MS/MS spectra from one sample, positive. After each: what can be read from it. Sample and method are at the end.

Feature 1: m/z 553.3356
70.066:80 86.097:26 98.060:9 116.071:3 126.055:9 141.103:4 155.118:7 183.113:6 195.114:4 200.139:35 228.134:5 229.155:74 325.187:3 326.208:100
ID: [M+H]+ of C26H44N6O7; a weak lead is CCC(C)C(NC(=O)C(N)CC(N)=O)C(=O)N1CCCC1C(=O)N1CCCC1C(=O)NC(CC(C)C)C(=O)O or something close to it. A better scan would help confirm this. Confidence 0.52. It comes off at 5.4 min.
Ranked candidates for C26H44N6O7 [M+H]+: CCC(C)C(NC(=O)C(N)CC(N)=O)C(=O)N1CCCC1C(=O)N1CCCC1C(=O)NC(CC(C)C)C(=O)O 0.30 | CCC(C)C(NC(=O)C1CCCN1C(=O)C1CCCN1C(=O)C(NC(=O)C(N)CC(N)=O)C(C)CC)C(=O)O (in silico) 0.09 | none of these 0.61
Assigned peaks: 326.208: C16H28N3O4+ | 229.155: C11H21N2O3+ | 228.134: C10H18N3O3+ | 200.139: C9H18N3O2+ | 183.113: C9H15N2O2+ | 155.118: C8H15N2O+ | 141.103: C7H13N2O+ | 126.055: C6H8NO2+ | 98.060: C5H8NO+ | 86.097: C5H12N+ | 70.066: C4H8N+

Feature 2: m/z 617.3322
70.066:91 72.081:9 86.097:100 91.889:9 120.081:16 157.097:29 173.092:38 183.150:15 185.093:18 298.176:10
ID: Ion formula C30H45N6O8+; adduct and structure open. Class: Polypeptides. A better scan would help confirm this. Confidence 0.95. It comes off at 5.4 min.
Assigned peaks: 298.176: C14H24N3O4+ | 185.093: C8H13N2O3+ | 183.150: C10H19N2O+ | 173.092: C7H13N2O3+ | 157.097: C7H13N2O2+ | 120.081: C8H10N+ | 86.097: C5H12N+ | 72.081: C4H10N+ | 70.066: C4H8N+

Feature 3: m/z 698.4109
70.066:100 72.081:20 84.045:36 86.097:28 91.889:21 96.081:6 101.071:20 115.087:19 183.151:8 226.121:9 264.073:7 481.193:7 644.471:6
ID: Likely formula C32H55N7O10 ([M+H]+, ion C32H56N7O10+). A better scan would help confirm this. Confidence 0.87. It comes off at 5.4 min.
Assigned peaks: 481.193: C21H29N4O9+ | 115.087: C5H11N2O+ | 101.071: C4H9N2O+ | 96.081: C6H10N+ | 86.097: C5H12N+ | 84.045: C4H6NO+ | 72.081: C4H10N+ | 70.066: C4H8N+

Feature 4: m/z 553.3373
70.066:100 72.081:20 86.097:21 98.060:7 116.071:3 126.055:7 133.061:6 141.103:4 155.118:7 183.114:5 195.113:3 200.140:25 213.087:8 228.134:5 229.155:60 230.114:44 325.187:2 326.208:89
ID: By mass alone: 155.118 C8H15N2O+, 126.055 C6H8NO2+, 98.060 C5H8NO+, 86.097 C5H12N+, 72.081 C4H10N+, 70.066 C4H8N+. Often a marker: 86.097 (leucine or isoleucine immonium), 70.066 (proline immonium); isomers are possible. It comes off at 5.4 min.

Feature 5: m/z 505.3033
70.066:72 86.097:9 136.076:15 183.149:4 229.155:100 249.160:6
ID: [M+H]+ of C26H40N4O6; a weak lead is CCC(C)C(NC(=O)C1CCCN1C(=O)C(NC(=O)C(N)Cc1ccc(O)cc1)C(C)CC)C(=O)O or something close to it. Confidence 0.53. It comes off at 5.5 min.
Assigned peaks: 249.160: C14H21N2O2+ | 229.155: C11H21N2O3+ | 183.149: C10H19N2O+ | 136.076: C8H10NO+ | 86.097: C5H12N+ | 70.066: C4H8N+

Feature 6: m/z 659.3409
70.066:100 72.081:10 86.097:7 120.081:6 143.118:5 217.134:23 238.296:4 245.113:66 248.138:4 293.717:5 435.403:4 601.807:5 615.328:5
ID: Likely CC(NC(=O)C(N)C(C)C)C(=O)N1CCCC1C(=O)NC(Cc1ccccc1)C(=O)N1CCCC1C(=O)NC(CCC(=O)O)C(=O)O or a close isomer (C32H46N6O9, [M+H]+). Confidence 0.72. It comes off at 5.5 min.
Ranked candidates for C32H46N6O9 [M+H]+: CC(NC(=O)C(N)C(C)C)C(=O)N1CCCC1C(=O)NC(Cc1ccccc1)C(=O)N1CCCC1C(=O)NC(CCC(=O)O)C(=O)O 0.72 | none of these 0.28
Assigned peaks: 245.113: C10H17N2O5+ | 217.134: C13H17N2O+ | 143.118: C7H15N2O+ | 120.081: C8H10N+ | 86.097: C5H12N+ | 72.081: C4H10N+ | 70.066: C4H8N+

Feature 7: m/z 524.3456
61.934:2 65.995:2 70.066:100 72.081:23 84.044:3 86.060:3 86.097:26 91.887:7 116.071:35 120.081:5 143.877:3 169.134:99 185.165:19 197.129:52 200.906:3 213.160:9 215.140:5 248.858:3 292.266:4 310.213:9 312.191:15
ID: [M+H]+ of C26H45N5O6; a weak lead is CC(C)CC(NC(=O)C(N)C(C)C)C(=O)N1CCCC1C(=O)NC(C(=O)N1CCCC1C(=O)O)C(C)C or something close to it. Confidence 0.61. It comes off at 5.5 min.
Ranked candidates for C26H45N5O6 [M+H]+: CC(C)CC(NC(=O)C(N)C(C)C)C(=O)N1CCCC1C(=O)NC(C(=O)N1CCCC1C(=O)O)C(C)C 0.61 | CCC(C)C(NC(=O)C(N)C(C)C)C(=O)N1CCCC1C(=O)NC(C(=O)N1CCCC1C(=O)O)C(C)C (in silico) 0.03 | none of these 0.36
Assigned peaks: 312.191: C15H26N3O4+ | 310.213: C16H28N3O3+ | 215.140: C10H19N2O3+ | 213.160: C11H21N2O2+ | 197.129: C10H17N2O2+ | 185.165: C10H21N2O+ | 169.134: C9H17N2O+ | 120.081: C8H10N+ | 116.071: C5H10NO2+ | 86.097: C5H12N+ | 72.081: C4H10N+ | 70.066: C4H8N+

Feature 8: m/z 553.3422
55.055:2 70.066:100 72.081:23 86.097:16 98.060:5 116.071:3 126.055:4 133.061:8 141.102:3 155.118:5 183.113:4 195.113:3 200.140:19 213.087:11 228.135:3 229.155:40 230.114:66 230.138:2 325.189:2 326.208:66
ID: Candidate ion formulas, none certain: C28H49N4O5S+, score 0.28. By mass alone: 155.118 C8H15N2O+, 86.097 C5H12N+, 72.081 C4H10N+, 70.066 C4H8N+. Often a marker: 86.097 (leucine or isoleucine immonium), 70.066 (proline immonium); isomers are possible. It comes off at 5.5 min.

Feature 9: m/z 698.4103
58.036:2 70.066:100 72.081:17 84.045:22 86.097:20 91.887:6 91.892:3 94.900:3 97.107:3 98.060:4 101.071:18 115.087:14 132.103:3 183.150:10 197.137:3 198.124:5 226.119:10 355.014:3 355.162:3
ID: Ion formula C32H56N7O10+; adduct and structure open. Class: Carboxylic acids and derivatives. A better scan would help confirm this. Confidence 0.90. It comes off at 5.5 min.
Assigned peaks: 226.119: C10H16N3O3+ | 198.124: C9H16N3O2+ | 183.150: C10H19N2O+ | 115.087: C5H11N2O+ | 101.071: C4H9N2O+ | 86.097: C5H12N+ | 84.045: C4H6NO+ | 72.081: C4H10N+ | 70.066: C4H8N+

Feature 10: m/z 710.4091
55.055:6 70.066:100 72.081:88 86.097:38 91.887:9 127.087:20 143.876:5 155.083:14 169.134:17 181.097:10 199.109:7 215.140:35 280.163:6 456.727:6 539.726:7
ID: Likely CC(C)CC(NC(=O)C(NC(=O)C1CCCN1C(=O)C(N)CCC(=O)O)C(C)C)C(=O)NCC(=O)N1CCCC1C(=O)NC(C(=O)O)C(C)C or a close isomer (C33H55N7O10, [M+H]+). Confidence 0.72. It comes off at 5.6 min.
Ranked candidates for C33H55N7O10 [M+H]+: CC(C)CC(NC(=O)C(NC(=O)C1CCCN1C(=O)C(N)CCC(=O)O)C(C)C)C(=O)NCC(=O)N1CCCC1C(=O)NC(C(=O)O)C(C)C 0.72 | none of these 0.28
Assigned peaks: 280.163: C9H22N5O5+ | 215.140: C10H19N2O3+ | 199.109: C9H15N2O3+ | 181.097: C9H13N2O2+ | 169.134: C9H17N2O+ | 155.083: C7H11N2O2+ | 127.087: C6H11N2O+ | 86.097: C5H12N+ | 72.081: C4H10N+ | 70.066: C4H8N+ | 55.055: C4H7+

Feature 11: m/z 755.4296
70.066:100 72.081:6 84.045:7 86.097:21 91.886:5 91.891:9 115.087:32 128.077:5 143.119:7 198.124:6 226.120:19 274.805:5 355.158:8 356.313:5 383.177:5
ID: Ion formula C34H59N8O11+; adduct and structure open. A better scan would help confirm this. Confidence 0.91. It comes off at 5.6 min.
Assigned peaks: 356.313: C17H38N7O+ | 355.158: C10H23N6O8+ | 226.120: C10H16N3O3+ | 198.124: C9H16N3O2+ | 143.119: C7H15N2O+ | 115.087: C5H11N2O+ | 86.097: C5H12N+ | 84.045: C4H6NO+ | 72.081: C4H10N+ | 70.066: C4H8N+

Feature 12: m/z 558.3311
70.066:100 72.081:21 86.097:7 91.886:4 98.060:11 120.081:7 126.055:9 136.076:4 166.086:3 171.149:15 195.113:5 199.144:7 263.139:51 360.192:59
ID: Likely CC(C)C(N)C(=O)NC(C(=O)N1CCCC1C(=O)N1CCCC1C(=O)NC(Cc1ccccc1)C(=O)O)C(C)C or a close isomer (C29H43N5O6, [M+H]+). Class: Polypeptides. Confidence 0.77. It comes off at 5.6 min.
Ranked candidates for C29H43N5O6 [M+H]+: CC(C)C(N)C(=O)NC(C(=O)N1CCCC1C(=O)N1CCCC1C(=O)NC(Cc1ccccc1)C(=O)O)C(C)C 0.77 | none of these 0.23
Assigned peaks: 360.192: C19H26N3O4+ | 263.139: C14H19N2O3+ | 199.144: C10H19N2O2+ | 195.113: C10H15N2O2+ | 171.149: C9H19N2O+ | 126.055: C6H8NO2+ | 120.081: C8H10N+ | 98.060: C5H8NO+ | 86.097: C5H12N+ | 72.081: C4H10N+ | 70.066: C4H8N+

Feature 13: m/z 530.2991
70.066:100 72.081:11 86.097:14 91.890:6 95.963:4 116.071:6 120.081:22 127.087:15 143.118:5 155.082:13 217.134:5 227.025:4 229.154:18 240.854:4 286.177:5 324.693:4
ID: [M+H]+ of C27H39N5O6; a weak lead is CCC(C)C(NC(=O)C1CCCN1C(=O)CNC(=O)C1CCCN1C(=O)C(N)Cc1ccccc1)C(=O)O or something close to it. Confidence 0.53. It comes off at 5.6 min.
Ranked candidates for C27H39N5O6 [M+H]+: CCC(C)C(NC(=O)C1CCCN1C(=O)CNC(=O)C1CCCN1C(=O)C(N)Cc1ccccc1)C(=O)O 0.40 | CC(C)CC(NC(=O)C1CCCN1C(=O)CNC(=O)C1CCCN1C(=O)C(N)Cc1ccccc1)C(=O)O (in silico) 0.04 | none of these 0.56
Assigned peaks: 286.177: C13H24N3O4+ | 217.134: C13H17N2O+ | 155.082: C7H11N2O2+ | 143.118: C7H15N2O+ | 127.087: C6H11N2O+ | 120.081: C8H10N+ | 116.071: C5H10NO2+ | 86.097: C5H12N+ | 72.081: C4H10N+ | 70.066: C4H8N+

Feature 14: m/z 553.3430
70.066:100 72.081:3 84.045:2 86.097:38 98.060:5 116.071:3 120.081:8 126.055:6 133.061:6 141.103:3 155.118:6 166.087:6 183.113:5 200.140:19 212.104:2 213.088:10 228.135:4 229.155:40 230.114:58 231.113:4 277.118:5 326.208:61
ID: By mass alone: 166.087 C9H12NO2+, 155.118 C8H15N2O+, 126.055 C6H8NO2+, 120.081 C8H10N+, 86.097 C5H12N+, 70.066 C4H8N+. Often a marker: 86.097 (leucine or isoleucine immonium), 70.066 (proline immonium); isomers are possible. It comes off at 5.7 min.

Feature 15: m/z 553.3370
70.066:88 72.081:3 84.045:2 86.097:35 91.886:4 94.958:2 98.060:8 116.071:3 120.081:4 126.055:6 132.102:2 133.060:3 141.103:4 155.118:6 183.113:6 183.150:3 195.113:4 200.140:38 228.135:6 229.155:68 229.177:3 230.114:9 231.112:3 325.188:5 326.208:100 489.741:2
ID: By mass alone: 155.118 C8H15N2O+, 126.055 C6H8NO2+, 98.060 C5H8NO+, 86.097 C5H12N+, 70.066 C4H8N+. Often a marker: 86.097 (leucine or isoleucine immonium), 70.066 (proline immonium); isomers are possible. It comes off at 5.7 min.

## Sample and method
Source given for the study: 818|Bacteroides thetaiotaomicron
Mass spectrometer: Q Exactive
Preparation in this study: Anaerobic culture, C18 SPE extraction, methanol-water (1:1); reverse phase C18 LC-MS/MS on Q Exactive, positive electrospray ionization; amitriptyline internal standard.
Sample: extract: C18 SPE, methanol-water (1:1); medium: PSB; method: C18 reverse phase, positive mode, Q Exactive; treatment: Cheese extract; time: 72 h
Data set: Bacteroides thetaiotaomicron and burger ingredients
